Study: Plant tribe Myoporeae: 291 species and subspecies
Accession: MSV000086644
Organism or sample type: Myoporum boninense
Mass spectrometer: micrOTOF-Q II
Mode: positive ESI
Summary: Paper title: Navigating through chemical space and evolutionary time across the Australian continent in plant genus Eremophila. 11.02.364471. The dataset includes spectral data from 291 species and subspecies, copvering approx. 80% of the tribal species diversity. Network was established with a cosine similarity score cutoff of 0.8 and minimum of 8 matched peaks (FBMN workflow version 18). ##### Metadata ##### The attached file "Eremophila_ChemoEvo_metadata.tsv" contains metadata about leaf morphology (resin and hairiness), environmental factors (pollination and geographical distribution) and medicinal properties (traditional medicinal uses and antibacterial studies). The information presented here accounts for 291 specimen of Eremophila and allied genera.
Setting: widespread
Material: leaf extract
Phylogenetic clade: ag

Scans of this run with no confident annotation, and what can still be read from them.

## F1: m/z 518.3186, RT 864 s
86.0971 5 C5H12N+
104.1069 46 C5H14NO+
105.1081 7
125.0090 4
184.0733 100
184.1379 5
185.0656 4
258.1116 6
500.3104 4
518.3155 33
Annotation?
Ion C26H49NO7P+, likely [M+H]+ of C26H48NO7P; structure open. Class: Glycerophospholipids.

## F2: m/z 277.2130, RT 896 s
67.0539 19 C5H7+
79.0546 62 C6H7+
81.0693 25 C6H9+
91.0539 23 C7H7+
93.0693 100 C7H9+
95.0869 28 C7H11+
105.0704 17 C8H9+
107.0854 42 C8H11+
121.1008 28 C9H13+
135.1167 25 C10H15+
Which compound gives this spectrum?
A weak lead: FA 18:3;O, C18H30O3, [M+H-H2O]+.

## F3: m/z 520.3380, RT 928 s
81.0699 5 C6H9+
104.1056 71 C5H14NO+
137.1288 6
163.0351 4
184.0731 100 C5H15NO4P+
185.0688 6
229.1570 4 C16H21O+
501.4890 4
502.3246 4 C26H49NO6P+ (loss of H2O)
520.3383 32 C26H51NO7P+ precursor
What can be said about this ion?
A weak lead: LPC 18:2, C26H50NO7P, [M+H]+.

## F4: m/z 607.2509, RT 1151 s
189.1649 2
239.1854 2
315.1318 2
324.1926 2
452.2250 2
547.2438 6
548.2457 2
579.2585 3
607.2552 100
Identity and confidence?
Ion formula probably C32H40NaO10+. A better scan would help confirm this.

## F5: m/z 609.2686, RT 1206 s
476.1994 1
504.3790 1
532.2334 1
549.2623 1
550.2543 2
577.2509 1
591.2529 6 C32H40NaO9+ (loss of H2O)
592.2540 3
609.2685 100 C32H42NaO10+ precursor
What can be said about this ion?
Ion formula probably C32H42NaO10+. A better scan would help confirm this.

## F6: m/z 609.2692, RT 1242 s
531.2455 1
532.2447 1
550.2702 1
559.2396 1
591.2607 10 C32H40NaO9+ (loss of H2O)
592.2603 5
593.2614 1
609.2695 100 C32H42NaO10+ precursor
Annotation?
Ion formula probably C32H42NaO10+. A better scan would help confirm this.

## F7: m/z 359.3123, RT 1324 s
71.0850 100 C5H11+
81.0696 36 C6H9+
83.0849 22 C6H11+
85.1017 69 C6H13+
95.0848 73 C7H11+
97.1004 31 C7H13+
109.1002 45 C8H13+
111.1174 14 C8H15+
267.2729 25
341.3083 16 C21H41O3+ (loss of H2O)
Which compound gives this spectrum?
Probably MG 18:0, C21H42O4, as [M+H]+. A better scan would help confirm this.

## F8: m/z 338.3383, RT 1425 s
69.0702 61 C5H9+
71.0845 25 C5H11+
81.0689 25 C6H9+
83.0856 100 C6H11+
95.0844 48 C7H11+
97.0664 27 C6H9O+
97.1010 65 C7H13+
100.0734 29
109.1004 34 C8H13+
114.0905 37 C6H12NO+
Annotation?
Ion formula probably C22H44NO+.

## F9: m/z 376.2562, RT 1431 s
125.0841 22
209.1154 33
275.1739 24 C16H23N2O2+
292.2007 29 C16H26N3O2+ (loss of C5H8O)
293.1825 100 C16H25N2O3+ (loss of C5H9N)
302.1844 80 C17H24N3O2+ (loss of C4H10O)
303.2106 26
Annotation?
[M+H]+ of C21H33N3O3; best candidate, uncertain: CC(C)(C)C(=O)Nc1cc(NC(=O)C(C)(C)C)cc(NC(=O)C(C)(C)C)c1. A better scan would help confirm this.
Chance of each structure for C21H33N3O3 [M+H]+: CC(C)(C)C(=O)Nc1cc(NC(=O)C(C)(C)C)cc(NC(=O)C(C)(C)C)c1: 0.60; none of these: 0.40

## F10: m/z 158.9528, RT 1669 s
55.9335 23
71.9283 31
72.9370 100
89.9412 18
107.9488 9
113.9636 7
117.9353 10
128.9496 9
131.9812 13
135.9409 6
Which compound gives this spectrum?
Likely inorganic or metal-containing ion.
